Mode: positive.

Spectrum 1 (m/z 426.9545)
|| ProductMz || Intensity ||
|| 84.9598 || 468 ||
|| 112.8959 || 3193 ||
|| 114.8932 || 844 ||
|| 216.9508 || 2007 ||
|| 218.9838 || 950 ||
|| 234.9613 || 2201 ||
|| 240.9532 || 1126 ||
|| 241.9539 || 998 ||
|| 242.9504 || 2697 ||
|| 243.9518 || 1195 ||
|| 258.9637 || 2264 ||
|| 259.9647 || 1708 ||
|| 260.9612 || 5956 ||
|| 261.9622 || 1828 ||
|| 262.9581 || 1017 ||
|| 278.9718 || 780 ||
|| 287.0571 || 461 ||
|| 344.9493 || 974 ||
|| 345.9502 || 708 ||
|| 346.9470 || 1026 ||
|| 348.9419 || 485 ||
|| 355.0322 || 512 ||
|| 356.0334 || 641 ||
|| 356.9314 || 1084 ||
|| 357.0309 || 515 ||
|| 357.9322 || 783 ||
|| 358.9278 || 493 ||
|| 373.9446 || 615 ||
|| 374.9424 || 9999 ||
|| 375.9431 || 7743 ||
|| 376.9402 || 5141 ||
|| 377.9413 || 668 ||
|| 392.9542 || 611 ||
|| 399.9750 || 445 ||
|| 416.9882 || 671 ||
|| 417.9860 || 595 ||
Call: Reads as inorganic or metal-containing ion. (p = 0.80). Observed at 0.2 min.

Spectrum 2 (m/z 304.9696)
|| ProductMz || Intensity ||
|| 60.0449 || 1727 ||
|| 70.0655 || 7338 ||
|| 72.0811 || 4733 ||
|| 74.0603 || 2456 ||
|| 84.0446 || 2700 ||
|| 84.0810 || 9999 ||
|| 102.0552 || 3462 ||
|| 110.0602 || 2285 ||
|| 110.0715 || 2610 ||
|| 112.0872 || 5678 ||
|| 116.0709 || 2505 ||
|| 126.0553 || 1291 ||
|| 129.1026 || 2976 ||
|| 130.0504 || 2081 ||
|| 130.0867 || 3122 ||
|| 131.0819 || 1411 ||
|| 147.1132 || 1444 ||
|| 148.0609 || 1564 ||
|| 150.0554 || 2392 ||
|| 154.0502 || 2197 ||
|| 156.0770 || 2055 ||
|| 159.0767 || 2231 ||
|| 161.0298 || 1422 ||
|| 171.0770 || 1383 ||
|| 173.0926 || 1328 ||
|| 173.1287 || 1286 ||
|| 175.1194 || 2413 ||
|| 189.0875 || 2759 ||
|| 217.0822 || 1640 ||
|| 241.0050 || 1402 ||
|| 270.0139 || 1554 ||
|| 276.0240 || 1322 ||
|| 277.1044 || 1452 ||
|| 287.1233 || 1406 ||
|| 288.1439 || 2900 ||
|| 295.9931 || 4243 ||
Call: By mass alone: 102.0552 C4H8NO2+, 84.0810 C5H10N+, 84.0446 C4H6NO+, 74.0603 C3H8NO+, 72.0811 C4H10N+, 70.0655 C4H8N+, 60.0449 C2H6NO+. Observed at 0.3 min.

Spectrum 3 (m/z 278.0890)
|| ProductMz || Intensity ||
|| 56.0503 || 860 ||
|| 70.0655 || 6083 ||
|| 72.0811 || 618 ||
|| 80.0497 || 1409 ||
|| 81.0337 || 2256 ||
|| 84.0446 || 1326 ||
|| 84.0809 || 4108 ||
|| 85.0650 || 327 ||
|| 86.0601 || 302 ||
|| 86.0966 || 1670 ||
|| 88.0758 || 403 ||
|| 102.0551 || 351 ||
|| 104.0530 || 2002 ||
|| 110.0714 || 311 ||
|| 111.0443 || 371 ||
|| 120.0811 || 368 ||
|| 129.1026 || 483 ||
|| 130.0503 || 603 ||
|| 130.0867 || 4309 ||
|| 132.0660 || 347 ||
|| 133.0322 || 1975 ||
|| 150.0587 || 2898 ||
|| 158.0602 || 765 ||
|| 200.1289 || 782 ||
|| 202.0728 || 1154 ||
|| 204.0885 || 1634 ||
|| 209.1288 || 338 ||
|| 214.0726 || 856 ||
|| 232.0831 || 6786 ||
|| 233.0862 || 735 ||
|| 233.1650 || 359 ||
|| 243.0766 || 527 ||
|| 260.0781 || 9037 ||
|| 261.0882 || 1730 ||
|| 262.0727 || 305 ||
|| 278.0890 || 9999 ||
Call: Precursor loses H2O to 260.0781, CH2O2 to 232.0831, C2H2O3 to 204.0885. Ranked ion formulas (unconfirmed): C11H12N5O4+ 0.71; C11H20NO3S2+ 0.11. Top candidate: [M+H]+ of C11H11N5O4. Under C11H12N5O4+: fragments: 260.0781 C11H10N5O3+, 232.0831 C10H10N5O2+, 214.0726 C10H8N5O+, 204.0885 C9H10N5O+, 202.0728 C9H8N5O+, 130.0503 C5H8NO3+, 120.0811 C8H10N+, 111.0443 C6H7O2+, 84.0446 C4H6NO+, 81.0337 C5H5O+, 80.0497 C5H6N+, 70.0655 C4H8N+, 56.0503 C3H6N+. Observed at 0.5 min.

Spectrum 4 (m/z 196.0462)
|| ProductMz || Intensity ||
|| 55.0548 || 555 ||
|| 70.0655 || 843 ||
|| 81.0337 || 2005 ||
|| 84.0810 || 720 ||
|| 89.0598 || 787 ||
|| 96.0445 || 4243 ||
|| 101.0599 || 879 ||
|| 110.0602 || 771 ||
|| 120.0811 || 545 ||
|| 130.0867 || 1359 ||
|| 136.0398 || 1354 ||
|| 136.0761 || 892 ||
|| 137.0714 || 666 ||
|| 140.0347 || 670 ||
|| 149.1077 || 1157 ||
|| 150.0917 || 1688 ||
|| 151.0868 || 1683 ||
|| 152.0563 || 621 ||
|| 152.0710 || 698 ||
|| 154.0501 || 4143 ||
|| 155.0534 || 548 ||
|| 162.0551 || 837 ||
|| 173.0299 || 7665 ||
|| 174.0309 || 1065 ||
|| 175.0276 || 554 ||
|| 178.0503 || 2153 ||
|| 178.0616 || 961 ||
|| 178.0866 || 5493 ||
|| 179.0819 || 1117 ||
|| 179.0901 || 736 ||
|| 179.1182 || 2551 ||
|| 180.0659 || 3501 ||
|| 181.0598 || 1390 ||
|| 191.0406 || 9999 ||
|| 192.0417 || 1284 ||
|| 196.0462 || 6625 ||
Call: By mass alone: 154.0501 C7H8NO3+. Observed at 0.5 min.

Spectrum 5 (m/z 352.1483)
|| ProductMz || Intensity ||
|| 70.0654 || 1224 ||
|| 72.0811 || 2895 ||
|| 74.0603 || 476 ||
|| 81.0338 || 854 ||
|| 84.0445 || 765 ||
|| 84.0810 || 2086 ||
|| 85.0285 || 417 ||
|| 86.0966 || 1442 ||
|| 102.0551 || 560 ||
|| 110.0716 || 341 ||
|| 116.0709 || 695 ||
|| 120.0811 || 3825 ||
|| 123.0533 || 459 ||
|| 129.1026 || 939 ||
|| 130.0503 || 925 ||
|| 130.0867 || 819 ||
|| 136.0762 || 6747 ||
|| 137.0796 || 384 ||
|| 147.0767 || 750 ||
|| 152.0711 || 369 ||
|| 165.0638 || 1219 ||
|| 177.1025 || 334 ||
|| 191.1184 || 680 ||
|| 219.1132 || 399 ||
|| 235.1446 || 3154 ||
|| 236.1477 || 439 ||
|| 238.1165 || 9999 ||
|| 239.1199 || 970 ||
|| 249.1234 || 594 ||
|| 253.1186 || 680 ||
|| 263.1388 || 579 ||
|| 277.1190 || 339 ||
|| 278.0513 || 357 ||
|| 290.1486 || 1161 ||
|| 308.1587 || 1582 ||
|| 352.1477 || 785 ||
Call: Likely formula C14H23N3O6 ([M+Na]+, ion C14H23N3NaO6+). (p = 0.80). Observed at 0.6 min.
Annotated peaks: 70.0654 C4H8N+; 72.0811 C4H10N+; 74.0603 C3H8NO+; 81.0338 C5H5O+; 84.0445 C4H6NO+; 84.0810 C5H10N+; 85.0285 C4H5O2+; 86.0966 C5H12N+; 102.0551 C4H8NO2+; 116.0709 C5H10NO2+; 120.0811 C8H10N+; 123.0533 C4H8N2NaO+; 129.1026 C6H13N2O+; 130.0503 C5H8NO3+; 130.0867 C6H12NO2+; 136.0762 C8H10NO+; 147.0767 C5H11N2O3+; 165.0638 C6H10N2NaO2+; 191.1184 C11H15N2O+; 235.1446 C13H19N2O2+; 238.1165 C9H17N3NaO3+; 249.1234 C13H17N2O3+; 253.1186 C12H17N2O4+; 263.1388 C14H19N2O3+; 290.1486 C13H21N3NaO3+; 308.1587 C13H23N3NaO4+; 352.1477 C14H23N3NaO6+ precursor

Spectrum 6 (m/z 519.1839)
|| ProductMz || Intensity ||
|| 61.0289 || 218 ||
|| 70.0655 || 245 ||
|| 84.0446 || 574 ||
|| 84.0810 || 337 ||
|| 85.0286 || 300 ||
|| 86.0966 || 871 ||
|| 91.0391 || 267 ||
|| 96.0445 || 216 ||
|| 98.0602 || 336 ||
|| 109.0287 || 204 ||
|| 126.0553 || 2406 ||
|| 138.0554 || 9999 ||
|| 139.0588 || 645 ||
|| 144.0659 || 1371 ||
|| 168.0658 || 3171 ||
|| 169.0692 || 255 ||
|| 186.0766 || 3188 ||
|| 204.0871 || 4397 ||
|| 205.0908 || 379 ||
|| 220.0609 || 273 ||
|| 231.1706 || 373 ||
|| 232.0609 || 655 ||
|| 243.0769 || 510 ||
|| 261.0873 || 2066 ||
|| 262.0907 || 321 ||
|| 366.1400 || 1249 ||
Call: By mass alone: 168.0658 C8H10NO3+, 144.0659 C6H10NO3+, 138.0554 C7H8NO2+, 126.0553 C6H8NO2+, 86.0966 C5H12N+, 84.0446 C4H6NO+. Observed at 0.7 min.

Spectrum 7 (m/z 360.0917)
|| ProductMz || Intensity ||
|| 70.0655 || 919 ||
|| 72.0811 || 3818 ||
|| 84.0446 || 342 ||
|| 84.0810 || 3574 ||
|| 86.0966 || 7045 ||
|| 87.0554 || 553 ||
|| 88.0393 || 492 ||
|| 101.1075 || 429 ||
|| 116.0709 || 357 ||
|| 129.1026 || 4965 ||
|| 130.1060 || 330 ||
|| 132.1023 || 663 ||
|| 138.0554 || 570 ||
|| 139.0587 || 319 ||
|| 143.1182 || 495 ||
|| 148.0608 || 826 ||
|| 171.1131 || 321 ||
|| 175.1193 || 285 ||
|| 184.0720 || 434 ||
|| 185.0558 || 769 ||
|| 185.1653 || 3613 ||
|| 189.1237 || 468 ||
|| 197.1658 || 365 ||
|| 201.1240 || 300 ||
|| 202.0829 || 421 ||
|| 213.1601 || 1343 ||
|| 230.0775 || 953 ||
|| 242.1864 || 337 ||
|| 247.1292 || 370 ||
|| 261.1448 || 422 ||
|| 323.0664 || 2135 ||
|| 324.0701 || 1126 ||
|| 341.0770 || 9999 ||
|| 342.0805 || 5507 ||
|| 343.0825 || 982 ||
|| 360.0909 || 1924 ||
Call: Precursor loses H2O to 342.0805, 2 H2O to 324.0701. By mass alone: 148.0608 C5H10NO4+, 138.0554 C7H8NO2+, 132.1023 C6H14NO2+, 129.1026 C6H13N2O+, 87.0554 C3H7N2O+, 86.0966 C5H12N+, 84.0810 C5H10N+, 72.0811 C4H10N+, 70.0655 C4H8N+. Observed at 0.7 min.

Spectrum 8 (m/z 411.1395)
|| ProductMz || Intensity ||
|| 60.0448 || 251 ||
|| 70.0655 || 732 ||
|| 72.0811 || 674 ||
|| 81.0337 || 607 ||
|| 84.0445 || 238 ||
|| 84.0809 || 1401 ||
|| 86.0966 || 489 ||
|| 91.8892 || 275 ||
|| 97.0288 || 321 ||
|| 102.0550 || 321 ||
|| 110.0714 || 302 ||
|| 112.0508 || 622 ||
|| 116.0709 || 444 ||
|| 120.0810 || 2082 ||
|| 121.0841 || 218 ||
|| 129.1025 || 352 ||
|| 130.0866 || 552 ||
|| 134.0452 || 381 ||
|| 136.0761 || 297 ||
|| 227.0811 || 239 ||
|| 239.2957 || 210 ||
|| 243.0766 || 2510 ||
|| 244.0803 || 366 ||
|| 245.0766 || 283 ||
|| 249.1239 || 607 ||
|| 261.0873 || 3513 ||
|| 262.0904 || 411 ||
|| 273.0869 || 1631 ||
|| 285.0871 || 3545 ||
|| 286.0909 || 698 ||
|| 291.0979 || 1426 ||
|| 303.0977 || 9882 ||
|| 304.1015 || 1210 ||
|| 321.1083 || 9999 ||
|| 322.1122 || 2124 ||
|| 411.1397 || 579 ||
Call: By mass alone: 130.0866 C6H12NO2+, 120.0810 C8H10N+, 112.0508 C4H6N3O+, 84.0809 C5H10N+, 81.0337 C5H5O+, 72.0811 C4H10N+, 70.0655 C4H8N+. Observed at 0.7 min.

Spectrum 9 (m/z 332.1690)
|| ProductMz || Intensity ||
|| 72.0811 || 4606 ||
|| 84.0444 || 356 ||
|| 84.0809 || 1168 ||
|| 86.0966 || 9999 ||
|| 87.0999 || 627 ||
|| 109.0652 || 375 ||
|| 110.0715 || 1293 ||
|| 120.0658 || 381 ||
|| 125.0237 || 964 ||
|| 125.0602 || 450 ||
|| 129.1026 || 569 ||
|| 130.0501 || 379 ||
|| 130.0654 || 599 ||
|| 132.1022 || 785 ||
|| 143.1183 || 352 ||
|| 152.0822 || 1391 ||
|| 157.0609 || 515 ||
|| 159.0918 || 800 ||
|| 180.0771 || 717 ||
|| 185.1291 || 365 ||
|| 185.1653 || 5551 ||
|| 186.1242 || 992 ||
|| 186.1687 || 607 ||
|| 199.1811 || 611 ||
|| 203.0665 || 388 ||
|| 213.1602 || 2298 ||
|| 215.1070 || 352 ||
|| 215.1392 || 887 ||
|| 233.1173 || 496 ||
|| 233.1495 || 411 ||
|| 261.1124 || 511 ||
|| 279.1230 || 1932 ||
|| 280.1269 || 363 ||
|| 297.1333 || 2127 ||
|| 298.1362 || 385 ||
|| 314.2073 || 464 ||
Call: Precursor loses H2O + NH3 to 297.1333. By mass alone: 159.0918 C10H11N2+, 157.0609 C6H9N2O3+, 152.0822 C7H10N3O+, 132.1022 C6H14NO2+, 130.0654 C9H8N+, 129.1026 C6H13N2O+, 125.0237 C6H5O3+, 110.0715 C5H8N3+, 86.0966 C5H12N+, 84.0809 C5H10N+, 72.0811 C4H10N+. Observed at 0.7 min.

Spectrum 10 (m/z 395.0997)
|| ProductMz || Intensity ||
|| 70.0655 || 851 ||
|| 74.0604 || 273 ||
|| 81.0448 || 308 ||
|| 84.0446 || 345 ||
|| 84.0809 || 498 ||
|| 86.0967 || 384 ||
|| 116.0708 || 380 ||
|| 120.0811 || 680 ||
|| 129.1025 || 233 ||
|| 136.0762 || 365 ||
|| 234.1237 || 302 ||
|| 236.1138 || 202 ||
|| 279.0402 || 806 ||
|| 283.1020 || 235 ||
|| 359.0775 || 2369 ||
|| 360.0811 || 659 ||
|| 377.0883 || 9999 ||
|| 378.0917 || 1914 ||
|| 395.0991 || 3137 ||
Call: Ion formula probably C19H15N4O6+. (p = 0.58). Observed at 0.8 min.
Annotated peaks: 359.0775 C19H11N4O4+; 377.0883 C19H13N4O5+; 395.0991 C19H15N4O6+ precursor

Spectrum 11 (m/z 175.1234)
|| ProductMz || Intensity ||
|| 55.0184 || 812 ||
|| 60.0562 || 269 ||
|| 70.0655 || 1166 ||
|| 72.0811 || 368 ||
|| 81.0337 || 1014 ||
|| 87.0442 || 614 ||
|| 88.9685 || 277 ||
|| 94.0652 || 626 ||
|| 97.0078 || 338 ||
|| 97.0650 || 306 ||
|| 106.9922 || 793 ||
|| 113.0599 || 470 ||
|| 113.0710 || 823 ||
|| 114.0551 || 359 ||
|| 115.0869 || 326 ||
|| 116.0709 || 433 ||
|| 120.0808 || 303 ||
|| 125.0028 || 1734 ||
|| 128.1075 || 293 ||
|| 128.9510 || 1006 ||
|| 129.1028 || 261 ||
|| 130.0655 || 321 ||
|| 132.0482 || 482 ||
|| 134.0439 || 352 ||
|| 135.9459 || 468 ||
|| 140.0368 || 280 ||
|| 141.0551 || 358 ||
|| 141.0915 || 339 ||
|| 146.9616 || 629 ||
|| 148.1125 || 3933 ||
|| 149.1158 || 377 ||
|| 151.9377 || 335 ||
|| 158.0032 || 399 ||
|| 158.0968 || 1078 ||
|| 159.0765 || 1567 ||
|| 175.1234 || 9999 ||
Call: Composition C11H15N2+; not identified further. May be an in-source fragment. Observed at 0.8 min.

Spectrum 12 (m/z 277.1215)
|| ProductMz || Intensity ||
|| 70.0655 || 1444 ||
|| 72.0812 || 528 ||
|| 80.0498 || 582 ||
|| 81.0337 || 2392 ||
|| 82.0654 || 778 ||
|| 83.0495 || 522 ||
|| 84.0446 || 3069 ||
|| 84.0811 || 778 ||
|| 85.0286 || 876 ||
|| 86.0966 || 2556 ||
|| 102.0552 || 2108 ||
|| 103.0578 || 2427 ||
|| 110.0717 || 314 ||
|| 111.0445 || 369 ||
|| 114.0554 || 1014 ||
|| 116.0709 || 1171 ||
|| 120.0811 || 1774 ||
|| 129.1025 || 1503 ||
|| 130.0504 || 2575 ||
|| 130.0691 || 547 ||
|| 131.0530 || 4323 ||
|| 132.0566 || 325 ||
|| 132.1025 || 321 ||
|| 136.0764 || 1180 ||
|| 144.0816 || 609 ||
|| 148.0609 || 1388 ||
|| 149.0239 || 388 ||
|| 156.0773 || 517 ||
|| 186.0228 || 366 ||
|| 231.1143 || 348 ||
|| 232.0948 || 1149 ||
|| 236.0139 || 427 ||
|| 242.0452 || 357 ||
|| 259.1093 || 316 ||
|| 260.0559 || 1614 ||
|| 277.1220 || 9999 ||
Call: Ranked ion formulas (unconfirmed): C11H21N2O4S+ 0.86. Top candidate: [M+H]+ of C11H20N2O4S. Under C11H21N2O4S+: assigned ions: 149.0239 C8H5O3+, 148.0609 C5H10NO4+, 144.0816 C10H10N+, 136.0764 C8H10NO+, 132.1025 C6H14NO2+, 131.0530 C6H11OS+, 130.0691 C6H12NS+, 130.0504 C5H8NO3+, 129.1025 C6H13N2O+, 120.0811 C8H10N+, 116.0709 C5H10NO2+, 114.0554 C5H8NO2+, 111.0445 C6H7O2+, 103.0578 C5H11S+, 102.0552 C4H8NO2+, 86.0966 C5H12N+, 85.0286 C4H5O2+, 84.0811 C5H10N+, 84.0446 C4H6NO+, 83.0495 C5H7O+, 82.0654 C5H8N+, 81.0337 C5H5O+, 80.0498 C5H6N+, 72.0812 C4H10N+, 70.0655 C4H8N+. Observed at 0.9 min.

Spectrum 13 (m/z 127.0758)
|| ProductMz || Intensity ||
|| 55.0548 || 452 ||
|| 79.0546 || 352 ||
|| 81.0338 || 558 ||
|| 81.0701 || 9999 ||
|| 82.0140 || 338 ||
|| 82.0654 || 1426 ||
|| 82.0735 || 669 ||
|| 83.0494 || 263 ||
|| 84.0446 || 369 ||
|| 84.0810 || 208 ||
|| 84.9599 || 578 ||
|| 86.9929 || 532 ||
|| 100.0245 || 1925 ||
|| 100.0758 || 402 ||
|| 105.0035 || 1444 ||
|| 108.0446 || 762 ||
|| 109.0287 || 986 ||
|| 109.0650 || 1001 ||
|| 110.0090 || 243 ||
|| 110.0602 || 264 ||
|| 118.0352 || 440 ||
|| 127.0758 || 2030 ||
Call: Likely formula C7H10O2 ([M+H]+, ion C7H11O2+). (p = 0.85). Observed at 0.9 min.
Annotated peaks: 55.0548 C4H7+; 81.0338 C5H5O+; 81.0701 C6H9+; 109.0650 C7H9O+; 127.0758 C7H11O2+ precursor

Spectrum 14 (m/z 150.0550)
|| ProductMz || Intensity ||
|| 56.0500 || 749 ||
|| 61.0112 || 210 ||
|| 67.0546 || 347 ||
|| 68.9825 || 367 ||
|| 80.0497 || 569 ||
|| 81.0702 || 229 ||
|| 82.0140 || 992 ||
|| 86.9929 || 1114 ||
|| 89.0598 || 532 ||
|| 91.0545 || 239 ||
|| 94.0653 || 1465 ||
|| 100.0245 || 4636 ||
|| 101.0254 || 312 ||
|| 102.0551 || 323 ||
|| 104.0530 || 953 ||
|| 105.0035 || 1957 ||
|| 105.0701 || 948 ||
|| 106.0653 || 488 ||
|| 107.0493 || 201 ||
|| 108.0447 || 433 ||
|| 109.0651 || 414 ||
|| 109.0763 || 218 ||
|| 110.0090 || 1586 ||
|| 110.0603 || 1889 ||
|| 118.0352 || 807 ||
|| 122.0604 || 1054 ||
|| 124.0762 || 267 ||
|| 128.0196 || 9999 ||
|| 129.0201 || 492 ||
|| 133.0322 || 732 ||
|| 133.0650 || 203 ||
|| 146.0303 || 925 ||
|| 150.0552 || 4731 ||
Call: Ion formula probably C8H8NO2+. This ion alone may not settle the call. Some main peaks are unassigned, so the spectrum may be mixed. Observed at 1.0 min.

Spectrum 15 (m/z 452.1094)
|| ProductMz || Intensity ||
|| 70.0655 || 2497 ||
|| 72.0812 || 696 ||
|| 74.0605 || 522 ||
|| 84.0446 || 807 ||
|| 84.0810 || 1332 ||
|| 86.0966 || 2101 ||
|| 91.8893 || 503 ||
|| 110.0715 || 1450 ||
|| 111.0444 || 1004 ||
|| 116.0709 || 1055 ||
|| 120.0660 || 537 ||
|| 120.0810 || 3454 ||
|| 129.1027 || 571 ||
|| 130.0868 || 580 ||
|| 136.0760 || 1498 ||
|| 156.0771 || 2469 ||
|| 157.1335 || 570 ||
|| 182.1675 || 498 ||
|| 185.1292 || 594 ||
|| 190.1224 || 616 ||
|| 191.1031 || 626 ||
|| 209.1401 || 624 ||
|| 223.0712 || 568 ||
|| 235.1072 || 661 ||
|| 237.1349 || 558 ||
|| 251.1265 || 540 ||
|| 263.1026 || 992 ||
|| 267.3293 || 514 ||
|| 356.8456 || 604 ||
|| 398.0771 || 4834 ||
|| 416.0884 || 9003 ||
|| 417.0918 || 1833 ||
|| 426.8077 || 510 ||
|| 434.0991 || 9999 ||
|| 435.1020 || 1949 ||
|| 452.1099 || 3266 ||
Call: Precursor loses H2O to 434.0991, 2 H2O to 416.0884, 3 H2O to 398.0771. Ranked ion formulas (unconfirmed): C22H18N3O8+ 0.89. Top candidate: [M+H]+ of C22H17N3O8. Under C22H18N3O8+: fragment formulas: 434.0991 C22H16N3O7+, 416.0884 C22H14N3O6+, 398.0771 C22H12N3O5+, 223.0712 C10H11N2O4+, 156.0771 C6H10N3O2+, 136.0760 C8H10NO+, 120.0810 C8H10N+, 111.0444 C6H7O2+, 110.0715 C5H8N3+, 84.0446 C4H6NO+, 74.0605 C3H8NO+, 70.0655 C4H8N+. Observed at 1.0 min.

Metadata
Source: Homo sapiens
Mass spectrometer: Q Exactive
Preparation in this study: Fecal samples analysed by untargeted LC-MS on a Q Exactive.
Clinical group: inflammatory bowel disease
Material: feces
Data set: IBD Stool Samples Metabolomics
Repository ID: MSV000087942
